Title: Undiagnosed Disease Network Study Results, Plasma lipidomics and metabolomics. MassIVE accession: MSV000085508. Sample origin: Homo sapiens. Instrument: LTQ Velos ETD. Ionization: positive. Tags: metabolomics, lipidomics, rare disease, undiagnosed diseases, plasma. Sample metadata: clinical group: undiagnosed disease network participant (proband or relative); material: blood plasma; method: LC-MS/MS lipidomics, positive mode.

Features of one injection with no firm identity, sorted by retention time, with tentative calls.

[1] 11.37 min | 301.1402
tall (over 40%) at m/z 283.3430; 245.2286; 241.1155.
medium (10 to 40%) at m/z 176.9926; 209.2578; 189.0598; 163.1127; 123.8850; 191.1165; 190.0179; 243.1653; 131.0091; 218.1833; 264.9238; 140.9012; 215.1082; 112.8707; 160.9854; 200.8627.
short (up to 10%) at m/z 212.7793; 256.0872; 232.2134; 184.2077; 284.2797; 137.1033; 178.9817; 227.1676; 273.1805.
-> Composition C16H22NaO4+; not identified further. This ion alone may not settle the call. Much of the strong signal is not assigned to this ion.

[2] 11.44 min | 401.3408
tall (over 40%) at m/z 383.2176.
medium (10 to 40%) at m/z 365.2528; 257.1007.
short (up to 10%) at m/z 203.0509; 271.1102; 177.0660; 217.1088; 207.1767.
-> Composition C27H45O2+; not identified further. A better scan would help confirm this. Much of the strong signal is not assigned to this ion.

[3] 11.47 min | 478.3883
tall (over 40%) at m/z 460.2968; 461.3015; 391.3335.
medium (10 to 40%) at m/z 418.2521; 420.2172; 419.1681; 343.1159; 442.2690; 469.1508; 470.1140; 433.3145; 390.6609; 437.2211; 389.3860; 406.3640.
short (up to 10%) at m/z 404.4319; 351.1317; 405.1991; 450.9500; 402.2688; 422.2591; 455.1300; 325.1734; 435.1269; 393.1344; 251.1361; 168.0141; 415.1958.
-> Best ion formula, uncertain: C29H52NO4+. A better scan would help confirm this. Much of the strong signal is not assigned to this ion.

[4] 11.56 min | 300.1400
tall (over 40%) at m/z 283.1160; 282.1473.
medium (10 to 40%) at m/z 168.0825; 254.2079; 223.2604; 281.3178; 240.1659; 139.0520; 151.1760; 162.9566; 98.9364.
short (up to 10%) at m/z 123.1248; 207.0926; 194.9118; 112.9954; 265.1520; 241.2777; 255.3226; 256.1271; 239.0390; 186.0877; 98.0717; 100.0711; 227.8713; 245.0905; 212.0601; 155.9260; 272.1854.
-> Best ion formula, uncertain: C10H18N7O4+. A better scan would help confirm this. Much of the strong signal is not assigned to this ion.

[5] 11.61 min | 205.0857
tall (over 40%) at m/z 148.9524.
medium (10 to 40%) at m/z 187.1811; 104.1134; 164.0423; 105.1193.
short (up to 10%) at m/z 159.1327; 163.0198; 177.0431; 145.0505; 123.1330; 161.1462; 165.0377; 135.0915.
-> Best ion formula, uncertain: C12H13O3+. A better scan would help confirm this. Much of the strong signal is not assigned to this ion.

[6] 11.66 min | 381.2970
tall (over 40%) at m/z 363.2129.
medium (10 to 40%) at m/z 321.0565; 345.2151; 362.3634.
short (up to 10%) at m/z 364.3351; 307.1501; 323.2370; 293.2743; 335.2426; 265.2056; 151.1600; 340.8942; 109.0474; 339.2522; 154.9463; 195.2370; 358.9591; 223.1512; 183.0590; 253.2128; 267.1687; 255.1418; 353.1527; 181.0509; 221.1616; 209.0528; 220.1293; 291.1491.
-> Best ion formula, uncertain: C21H42NaO4+. This ion alone may not settle the call. Much of the strong signal is not assigned to this ion.

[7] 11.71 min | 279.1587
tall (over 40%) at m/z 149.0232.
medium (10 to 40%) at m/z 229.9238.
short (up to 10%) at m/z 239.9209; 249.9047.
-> Likely formula C16H22O4 ([M+H]+, ion C16H23O4+). Likely class: Benzene and substituted derivatives. Estimated probability 0.92.
Candidates for C16H22O4 [M+H]+, with the chance of each: 0.30 Dibutyl phthalate, CCCCOC(=O)c1ccccc1C(=O)OCCCC; 0.08 Diisobutyl phthalate, CC(C)COC(=O)c1ccccc1C(=O)OCC(C)C; 0.05 MEHP, CCCCC(CC)COC(=O)c1ccccc1C(=O)O; 0.05 Octyl hydrogen phthalate, CCCCCCCCOC(=O)c1ccccc1C(=O)O; 0.52 not listed
Fragment ions: 149.0232: C8H5O3+

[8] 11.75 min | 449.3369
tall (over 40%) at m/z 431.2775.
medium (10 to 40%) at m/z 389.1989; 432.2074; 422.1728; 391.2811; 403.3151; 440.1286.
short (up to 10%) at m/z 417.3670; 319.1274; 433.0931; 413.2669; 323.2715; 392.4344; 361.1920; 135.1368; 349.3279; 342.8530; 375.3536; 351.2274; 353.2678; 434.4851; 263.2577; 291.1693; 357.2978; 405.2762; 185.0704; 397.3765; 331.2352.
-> Best ion formula, uncertain: C26H45N2O4+. A better scan would help confirm this. Much of the strong signal is not assigned to this ion.

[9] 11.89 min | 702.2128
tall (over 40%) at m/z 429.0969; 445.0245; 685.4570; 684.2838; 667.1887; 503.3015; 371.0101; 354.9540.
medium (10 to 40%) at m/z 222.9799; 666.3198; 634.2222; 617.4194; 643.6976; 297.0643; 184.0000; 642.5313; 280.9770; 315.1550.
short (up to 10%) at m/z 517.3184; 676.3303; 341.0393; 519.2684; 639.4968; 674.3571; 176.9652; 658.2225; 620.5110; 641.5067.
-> Reads as siloxane background ion. A better scan would help confirm this. Estimated probability 0.93.

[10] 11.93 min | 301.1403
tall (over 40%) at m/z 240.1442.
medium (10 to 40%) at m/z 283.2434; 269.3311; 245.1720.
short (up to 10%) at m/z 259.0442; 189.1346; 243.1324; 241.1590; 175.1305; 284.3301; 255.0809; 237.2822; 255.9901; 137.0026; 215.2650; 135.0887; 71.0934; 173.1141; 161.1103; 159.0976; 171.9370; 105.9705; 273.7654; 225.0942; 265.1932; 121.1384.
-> Composition C16H22NaO4+; not identified further. A better scan would help confirm this. Much of the strong signal is not assigned to this ion.

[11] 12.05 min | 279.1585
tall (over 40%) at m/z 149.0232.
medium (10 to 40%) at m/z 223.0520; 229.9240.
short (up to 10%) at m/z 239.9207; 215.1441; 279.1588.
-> Likely formula C16H22O4 ([M+H]+, ion C16H23O4+). Likely class: Benzene and substituted derivatives. A better scan would help confirm this. Estimated probability 0.89.
Candidates for C16H22O4 [M+H]+, with the chance of each: 0.30 Dibutyl phthalate, CCCCOC(=O)c1ccccc1C(=O)OCCCC; 0.07 Diisobutyl phthalate, CC(C)COC(=O)c1ccccc1C(=O)OCC(C)C; 0.04 Octyl hydrogen phthalate, CCCCCCCCOC(=O)c1ccccc1C(=O)O; 0.59 not listed
Fragment ions: 149.0232: C8H5O3+; 279.1588: C16H23O4+ (precursor)

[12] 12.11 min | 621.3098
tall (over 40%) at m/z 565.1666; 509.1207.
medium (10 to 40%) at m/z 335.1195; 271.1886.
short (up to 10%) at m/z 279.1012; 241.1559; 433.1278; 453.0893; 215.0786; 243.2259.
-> Composition C33H51O7P2+; not identified further. A better scan would help confirm this. Much of the strong signal is not assigned to this ion.

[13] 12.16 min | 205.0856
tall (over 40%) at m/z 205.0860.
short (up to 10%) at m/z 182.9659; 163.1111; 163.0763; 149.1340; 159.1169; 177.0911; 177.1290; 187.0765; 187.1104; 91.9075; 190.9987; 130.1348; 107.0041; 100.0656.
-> Best ion formula, uncertain: C12H13O3+. A better scan would help confirm this.

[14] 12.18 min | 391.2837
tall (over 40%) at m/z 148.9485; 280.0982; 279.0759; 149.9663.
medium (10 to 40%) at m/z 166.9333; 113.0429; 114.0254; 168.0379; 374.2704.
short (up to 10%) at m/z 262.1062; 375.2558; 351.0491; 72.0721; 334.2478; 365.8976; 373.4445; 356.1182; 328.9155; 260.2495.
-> Best ion formula, uncertain: C24H39O4+. A better scan would help confirm this. Much of the strong signal is not assigned to this ion.

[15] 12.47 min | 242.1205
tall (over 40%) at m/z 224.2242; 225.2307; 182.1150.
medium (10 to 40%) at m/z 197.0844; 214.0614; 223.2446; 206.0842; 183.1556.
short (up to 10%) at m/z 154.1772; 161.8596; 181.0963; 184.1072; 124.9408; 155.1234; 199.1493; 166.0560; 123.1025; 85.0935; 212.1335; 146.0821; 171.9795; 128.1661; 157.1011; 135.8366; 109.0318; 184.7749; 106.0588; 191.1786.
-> Best ion formula, uncertain: C12H20NO2S+. A better scan would help confirm this. Much of the strong signal is not assigned to this ion.

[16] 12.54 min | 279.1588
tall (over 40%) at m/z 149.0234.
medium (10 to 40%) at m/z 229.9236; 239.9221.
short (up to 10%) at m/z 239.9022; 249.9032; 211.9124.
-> Tentatively Dibutyl phthalate, CCCCOC(=O)c1ccccc1C(=O)OCCCC or a related isomer (C16H22O4, [M+H]+). Estimated probability 0.69.
Candidates for C16H22O4 [M+H]+, with the chance of each: 0.69 Dibutyl phthalate, CCCCOC(=O)c1ccccc1C(=O)OCCCC; 0.31 not listed
Fragment ions: 149.0234: C8H5O3+

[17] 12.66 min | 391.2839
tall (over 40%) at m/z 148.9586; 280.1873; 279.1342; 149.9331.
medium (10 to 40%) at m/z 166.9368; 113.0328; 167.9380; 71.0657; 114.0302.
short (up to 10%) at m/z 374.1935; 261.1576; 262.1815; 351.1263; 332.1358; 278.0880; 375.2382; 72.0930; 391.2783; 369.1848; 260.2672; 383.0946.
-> Best ion formula, uncertain: C24H39O4+. A better scan would help confirm this. Much of the strong signal is not assigned to this ion.

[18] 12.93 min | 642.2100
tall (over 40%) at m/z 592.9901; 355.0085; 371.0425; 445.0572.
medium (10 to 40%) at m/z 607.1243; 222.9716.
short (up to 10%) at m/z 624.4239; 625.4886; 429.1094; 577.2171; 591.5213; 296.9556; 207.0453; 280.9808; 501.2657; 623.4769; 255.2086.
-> Reads as siloxane background ion. A better scan would help confirm this. Estimated probability 0.93.

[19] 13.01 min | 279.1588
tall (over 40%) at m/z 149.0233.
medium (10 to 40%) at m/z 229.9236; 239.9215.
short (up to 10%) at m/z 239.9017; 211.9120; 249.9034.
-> Tentatively Dibutyl phthalate, CCCCOC(=O)c1ccccc1C(=O)OCCCC or a related isomer (C16H22O4, [M+H]+). Likely class: Benzene and substituted derivatives. A better scan would help confirm this. Estimated probability 0.61.
Candidates for C16H22O4 [M+H]+, with the chance of each: 0.42 Dibutyl phthalate, CCCCOC(=O)c1ccccc1C(=O)OCCCC; 0.05 Octyl hydrogen phthalate, CCCCCCCCOC(=O)c1ccccc1C(=O)O; 0.04 Diisobutyl phthalate, CC(C)COC(=O)c1ccccc1C(=O)OCC(C)C; 0.49 not listed
Fragment ions: 149.0233: C8H5O3+
